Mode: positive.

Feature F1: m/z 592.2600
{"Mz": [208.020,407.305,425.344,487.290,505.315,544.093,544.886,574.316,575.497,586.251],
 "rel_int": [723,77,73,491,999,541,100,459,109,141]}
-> The ion is C28H44NNaO9P+. A better scan would help confirm this. Much of the strong signal is not assigned to this ion. tR 709 s.

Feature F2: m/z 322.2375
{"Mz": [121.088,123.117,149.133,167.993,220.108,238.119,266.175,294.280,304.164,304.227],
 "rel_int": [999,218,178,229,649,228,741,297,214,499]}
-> Ion C19H32NO3+, likely [M+H]+ of C19H31NO3; structure open. tR 719 s.
Peak formulas, by exact mass: 304.227 = C19H30NO2+ (H2O lost); 266.175 = C15H24NO3+ (C4H8 lost); 149.133 = C11H17+; 123.117 = C9H15+; 121.088 = C8H11N+•

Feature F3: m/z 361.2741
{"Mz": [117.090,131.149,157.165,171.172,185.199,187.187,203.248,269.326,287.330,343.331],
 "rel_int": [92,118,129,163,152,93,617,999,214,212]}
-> Best ion formula, uncertain: C23H37O3+. Much of the strong signal is not assigned to this ion. tR 727 s.

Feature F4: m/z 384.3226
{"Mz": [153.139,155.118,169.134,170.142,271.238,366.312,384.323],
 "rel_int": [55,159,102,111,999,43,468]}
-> Formula candidates: C21H42N3O3+, score 0.76. The first would be C21H41N3O3 as [M+H]+. Under C21H42N3O3+: fragments: 366.312 C21H40N3O2+, 271.238 C15H31N2O2+, 169.134 C9H17N2O+, 155.118 C8H15N2O+, 153.139 C9H17N2+. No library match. tR 728 s.

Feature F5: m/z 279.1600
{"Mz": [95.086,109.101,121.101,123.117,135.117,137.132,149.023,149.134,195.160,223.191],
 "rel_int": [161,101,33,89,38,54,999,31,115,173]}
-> Ion C16H23O4+, likely [M+H]+ of C16H22O4; structure open. Likely class: Benzene and substituted derivatives. tR 734 s.
Peak formulas, by exact mass: 149.023 = C8H5O3+; 137.132 = C10H17+; 123.117 = C9H15+; 109.101 = C8H13+; 95.086 = C7H11+
Candidates for C16H22O4 [M+H]+, with the chance of each: Dibutyl phthalate, CCCCOC(=O)c1ccccc1C(=O)OCCCC: 28%; Diisobutyl phthalate, CC(C)COC(=O)c1ccccc1C(=O)OCC(C)C: 15%; Octyl hydrogen phthalate, CCCCCCCCOC(=O)c1ccccc1C(=O)O: 9%; MEHP, CCCCC(CC)COC(=O)c1ccccc1C(=O)O: 8%; not listed: 40%

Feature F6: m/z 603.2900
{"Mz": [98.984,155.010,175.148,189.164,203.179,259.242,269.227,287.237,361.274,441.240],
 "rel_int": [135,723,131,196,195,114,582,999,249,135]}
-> Best ion formula, uncertain: C29H48O11P+. tR 761 s.
Peak formulas, by exact mass: 441.240 = C23H38O6P+; 361.274 = C23H37O3+; 287.237 = C20H31O+; 269.227 = C20H29+; 259.242 = C19H31+; 203.179 = C15H23+; 189.164 = C14H21+; 175.148 = C13H19+; 155.010 = C3H8O5P+; 98.984 = H4O4P+

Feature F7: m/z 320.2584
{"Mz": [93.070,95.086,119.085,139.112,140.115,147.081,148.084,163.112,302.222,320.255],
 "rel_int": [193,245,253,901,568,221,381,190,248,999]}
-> Low-mass fragments fit 119.085 C9H11+, 95.086 C7H11+, 93.070 C7H9+. No formula scored well. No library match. tR 768 s.

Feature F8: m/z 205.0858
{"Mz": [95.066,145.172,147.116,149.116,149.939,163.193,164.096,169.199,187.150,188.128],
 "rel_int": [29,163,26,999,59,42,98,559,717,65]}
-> Best ion formula, uncertain: C12H13O3+. A better scan would help confirm this. Much of the strong signal is not assigned to this ion. tR 771 s.

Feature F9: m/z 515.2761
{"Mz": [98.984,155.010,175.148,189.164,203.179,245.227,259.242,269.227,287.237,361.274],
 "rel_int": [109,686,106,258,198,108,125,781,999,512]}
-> Best ion formula, uncertain: C26H44O8P+. tR 822 s.
Peak formulas, by exact mass: 361.274 = C23H37O3+; 287.237 = C20H31O+; 269.227 = C20H29+; 259.242 = C19H31+; 245.227 = C18H29+; 203.179 = C15H23+; 189.164 = C14H21+; 175.148 = C13H19+; 155.010 = C3H8O5P+; 98.984 = H4O4P+

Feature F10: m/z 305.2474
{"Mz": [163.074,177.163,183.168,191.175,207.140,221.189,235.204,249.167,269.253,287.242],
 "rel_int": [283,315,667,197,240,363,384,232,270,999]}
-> The ion is C20H33O2+. Much of the strong signal is not assigned to this ion. tR 846 s.

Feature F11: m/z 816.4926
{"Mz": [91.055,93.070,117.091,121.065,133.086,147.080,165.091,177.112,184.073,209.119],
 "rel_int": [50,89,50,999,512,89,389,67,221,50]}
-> Low-mass fragments fit 93.070 C7H9+, 91.055 C7H7+. No formula scored well. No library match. tR 872 s.

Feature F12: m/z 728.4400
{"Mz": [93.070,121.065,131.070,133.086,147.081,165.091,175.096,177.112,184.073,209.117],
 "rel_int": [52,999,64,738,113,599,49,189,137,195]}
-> [M+NH4]+ of C34H62O15; best candidate, uncertain: OCCOCCOCCOCCOCCOCCOCCOCCOCCOCCOCCOCCOCCOCCOc1ccccc1. tR 891 s.
Peak formulas, by exact mass: 209.117 = C12H17O3+; 184.073 = C9H12O4+•; 177.112 = C8H17O4+; 175.096 = C8H15O4+; 165.091 = C10H13O2+; 147.081 = C10H11O+; 133.086 = C6H13O3+; 131.070 = C6H11O3+; 121.065 = C8H9O+; 93.070 = C7H9+
Candidates for C34H62O15 [M+NH4]+, with the chance of each: OCCOCCOCCOCCOCCOCCOCCOCCOCCOCCOCCOCCOCCOCCOc1ccccc1: 53%; not listed: 47%

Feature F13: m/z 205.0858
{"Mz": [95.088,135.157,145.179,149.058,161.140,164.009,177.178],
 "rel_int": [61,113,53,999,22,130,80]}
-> Best ion formula, uncertain: C12H13O3+. A better scan would help confirm this. Much of the strong signal is not assigned to this ion. tR 894 s.

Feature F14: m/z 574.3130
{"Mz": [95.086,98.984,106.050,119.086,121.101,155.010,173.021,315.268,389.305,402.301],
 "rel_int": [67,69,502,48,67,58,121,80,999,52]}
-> Tentatively the lipid LPS 22:4 (C28H48NO9P, [M+H]+). tR 907 s.
Peak formulas, by exact mass: 402.301 = C25H40NO3+; 389.305 = C25H41O3+; 315.268 = C22H35O+; 173.021 = C3H10O6P+; 155.010 = C3H8O5P+; 121.101 = C9H13+; 119.086 = C9H11+; 106.050 = C3H8NO3+; 98.984 = H4O4P+; 95.086 = C7H11+

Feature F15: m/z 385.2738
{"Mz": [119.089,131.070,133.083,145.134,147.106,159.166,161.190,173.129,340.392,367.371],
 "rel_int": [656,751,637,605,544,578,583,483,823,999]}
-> The ion is C25H37O3+. A better scan would help confirm this. Much of the strong signal is not assigned to this ion. tR 916 s.

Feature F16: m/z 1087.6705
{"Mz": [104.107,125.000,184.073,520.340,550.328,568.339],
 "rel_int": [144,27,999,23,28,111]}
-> Best ion formula, uncertain: C56H101N2O14P2+. Likely class: Glycerophospholipids. tR 925 s.
Peak formulas, by exact mass: 184.073 = C5H15NO4P+; 104.107 = C5H14NO+

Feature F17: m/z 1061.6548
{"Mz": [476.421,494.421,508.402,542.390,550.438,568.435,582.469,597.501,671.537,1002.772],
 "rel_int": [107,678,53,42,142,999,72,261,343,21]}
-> The ion is C52H100N2NaO14P2+. Likely class: Glycerophospholipids. Another ion of the same compound would help confirm this. tR 926 s.

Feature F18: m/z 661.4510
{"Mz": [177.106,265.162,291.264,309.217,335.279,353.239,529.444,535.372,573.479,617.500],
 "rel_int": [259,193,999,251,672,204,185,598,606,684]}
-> Best ion formula, uncertain: C35H65O11+. A better scan would help confirm this. Much of the strong signal is not assigned to this ion. tR 932 s.

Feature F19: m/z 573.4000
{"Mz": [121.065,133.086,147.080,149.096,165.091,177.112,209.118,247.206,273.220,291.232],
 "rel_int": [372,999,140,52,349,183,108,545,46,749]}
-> [M+H]+ of C31H56O9; best candidate, uncertain: CCCCCCCCCc1ccc(OCCOCCOCCOCCOCCOCCOCCOCCO)cc1. Likely class: Phenol ethers. tR 951 s.
Peak formulas, by exact mass: 291.232 = C19H31O2+; 273.220 = C19H29O+; 247.206 = C17H27O+; 209.118 = C12H17O3+; 165.091 = C10H13O2+; 149.096 = C10H13O+; 147.080 = C10H11O+; 121.065 = C8H9O+
Candidates for C31H56O9 [M+H]+, with the chance of each: CCCCCCCCCc1ccc(OCCOCCOCCOCCOCCOCCOCCOCCO)cc1: 54%; CCCCCCC(C)(C)c1ccc(OCCOCCOCCOCCOCCOCCOCCOCCO)cc1: 3%; CCC(C)CCC(CC)c1ccc(OCCOCCOCCOCCOCCOCCOCCOCCO)cc1: 3%; not listed: 40%

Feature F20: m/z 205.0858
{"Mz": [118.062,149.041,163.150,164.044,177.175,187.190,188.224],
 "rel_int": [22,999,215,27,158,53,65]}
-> Best ion formula, uncertain: C12H13O3+. A better scan would help confirm this. Much of the strong signal is not assigned to this ion. tR 957 s.

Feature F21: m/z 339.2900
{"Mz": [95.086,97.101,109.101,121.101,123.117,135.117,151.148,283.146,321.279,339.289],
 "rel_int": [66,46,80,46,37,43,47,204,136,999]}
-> The ion is C21H39O3+. tR 957 s.
Peak formulas, by exact mass: 339.289 = precursor; 321.279 = C21H37O2+ (H2O lost); 151.148 = C11H19+; 135.117 = C10H15+; 123.117 = C9H15+; 121.101 = C9H13+; 109.101 = C8H13+; 97.101 = C7H13+; 95.086 = C7H11+

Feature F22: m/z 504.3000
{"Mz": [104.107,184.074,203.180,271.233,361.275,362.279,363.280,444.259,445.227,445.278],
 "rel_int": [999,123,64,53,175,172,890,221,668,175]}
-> Mass differences fit C3H9N to 445.227, C2H8NO4P to 363.280. Low-mass fragments fit 104.107 C5H14NO+. Often a marker: 104.107 (choline); isomers are possible. No formula scored well. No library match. tR 969 s.

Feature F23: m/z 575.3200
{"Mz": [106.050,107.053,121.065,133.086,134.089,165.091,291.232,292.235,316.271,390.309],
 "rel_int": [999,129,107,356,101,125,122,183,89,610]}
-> Low-mass fragments fit 106.050 C3H8NO3+. No formula scored well. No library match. tR 972 s.

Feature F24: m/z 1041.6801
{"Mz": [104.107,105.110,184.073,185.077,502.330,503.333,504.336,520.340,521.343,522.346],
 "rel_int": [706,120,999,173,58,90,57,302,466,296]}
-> Best ion formula, uncertain: C52H101N2O14P2+. What was isolated is the M+2 isotope of that ion. tR 979 s.

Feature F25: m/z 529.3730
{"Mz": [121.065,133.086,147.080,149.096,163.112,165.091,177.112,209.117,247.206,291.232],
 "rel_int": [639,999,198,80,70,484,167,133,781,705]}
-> Tentatively CCCCCCCCCc1ccc(OCCOCCOCCOCCOCCOCCOCCO)cc1 or a related isomer (C29H52O8, [M+H]+). tR 983 s.
Peak formulas, by exact mass: 291.232 = C19H31O2+; 247.206 = C17H27O+; 209.117 = C12H17O3+; 165.091 = C10H13O2+; 163.112 = C11H15O+; 149.096 = C10H13O+; 147.080 = C10H11O+; 121.065 = C8H9O+
Candidates for C29H52O8 [M+H]+, with the chance of each: CCCCCCCCCc1ccc(OCCOCCOCCOCCOCCOCCOCCO)cc1: 38%; CCCCCCC(C)(C)c1ccc(OCCOCCOCCOCCOCCOCCOCCO)cc1: 7%; CCCCCCCCCc1ccccc1OCCOCCOCCOCCOCCOCCOCCO: 5%; not listed: 50%

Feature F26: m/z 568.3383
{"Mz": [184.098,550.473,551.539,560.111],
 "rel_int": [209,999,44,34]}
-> The ion is C30H51NO7P+. A better scan would help confirm this. tR 987 s.

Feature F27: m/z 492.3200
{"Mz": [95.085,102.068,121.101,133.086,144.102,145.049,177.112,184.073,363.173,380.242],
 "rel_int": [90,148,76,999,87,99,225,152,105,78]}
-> Low-mass fragments fit 121.101 C9H13+, 95.085 C7H11+. No formula scored well. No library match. tR 991 s.

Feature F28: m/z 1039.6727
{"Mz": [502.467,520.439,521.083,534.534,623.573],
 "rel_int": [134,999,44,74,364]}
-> Best ion formula, uncertain: C52H101N2O14P2+. A better scan would help confirm this. Much of the strong signal is not assigned to this ion. tR 1002 s.

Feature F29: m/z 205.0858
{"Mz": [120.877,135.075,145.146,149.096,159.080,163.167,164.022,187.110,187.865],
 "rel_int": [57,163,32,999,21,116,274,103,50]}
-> Best ion formula, uncertain: C12H13O3+. tR 1020 s.
Peak formulas, by exact mass: 149.096 = C10H13O+ (C2O2 lost)
Candidates for C12H12O3 [M+H]+, with the chance of each: O=Cc1oc2c(c1C1CC1)C(=O)CCC2: 17%; 4-ethyl-7-methoxycoumarin, CCc1cc(=O)oc2cc(OC)ccc12: 11%; 8-oxatetracyclo[4.3.3.12,5.01,6]tridec-3-ene-7,9-dione, O=C1OC(=O)C23CCCC12C1C=CC3C1: 4%; not listed: 68%

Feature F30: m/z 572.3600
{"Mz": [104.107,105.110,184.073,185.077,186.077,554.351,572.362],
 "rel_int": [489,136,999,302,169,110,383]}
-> Mass differences fit H2O to 554.351. Low-mass fragments fit 104.107 C5H14NO+. Often a marker: 104.107 (choline); isomers are possible. No formula scored well. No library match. tR 1023 s.

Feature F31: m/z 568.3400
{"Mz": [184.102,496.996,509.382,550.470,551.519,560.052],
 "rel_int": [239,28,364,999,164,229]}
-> The ion is C30H51NO7P+. A better scan would help confirm this. Much of the strong signal is not assigned to this ion. tR 1049 s.

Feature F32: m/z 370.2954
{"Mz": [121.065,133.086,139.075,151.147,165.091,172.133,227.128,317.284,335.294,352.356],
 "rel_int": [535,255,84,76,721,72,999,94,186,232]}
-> Ion C21H40NO4+, likely [M+NH4]+ of C21H36O4; structure open. tR 1058 s.
Peak formulas, by exact mass: 227.128 = C12H19O4+; 172.133 = C9H18NO2+; 165.091 = C10H13O2+; 139.075 = C8H11O2+; 121.065 = C8H9O+

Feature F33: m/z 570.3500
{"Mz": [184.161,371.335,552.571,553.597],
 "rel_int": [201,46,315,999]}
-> The ion is C30H53NO7P+. A better scan would help confirm this. Much of the strong signal is not assigned to this ion. tR 1074 s.

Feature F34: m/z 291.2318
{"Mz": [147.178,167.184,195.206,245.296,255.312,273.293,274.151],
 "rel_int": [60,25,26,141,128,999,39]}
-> The ion is C19H31O2+. A better scan would help confirm this. Much of the strong signal is not assigned to this ion. tR 1074 s.

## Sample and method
Organism or sample type: Mus musculus; MERS coronavirus
Acquired on: LTQ Orbitrap Velos
Preparation in this study: MPLEx chloroform/methanol extraction of lung homogenate; lipid (organic) phase analysed by LC-MS/MS on an LTQ Orbitrap Velos, positive mode, HSS T3 column.
Study design: Lipidomics of lungs from hDPP4 transgenic mice infected with mouse-adapted icMERS-CoV at two doses, compared with mock-infected controls, sampled on days 2, 4 and 7. The study is part of a multi-omics compendium of host responses to viral infection.
This injection: time: day 7; dose: 5x10^6 pfu; treatment: icMERS-CoV MA1 infection, 5x10^6 pfu; material: lung; method: lipidomics LC-MS/MS positive mode, LTQ Orbitrap Velos, HSS T3; strain: C57BL/6J-hDPP4
Study: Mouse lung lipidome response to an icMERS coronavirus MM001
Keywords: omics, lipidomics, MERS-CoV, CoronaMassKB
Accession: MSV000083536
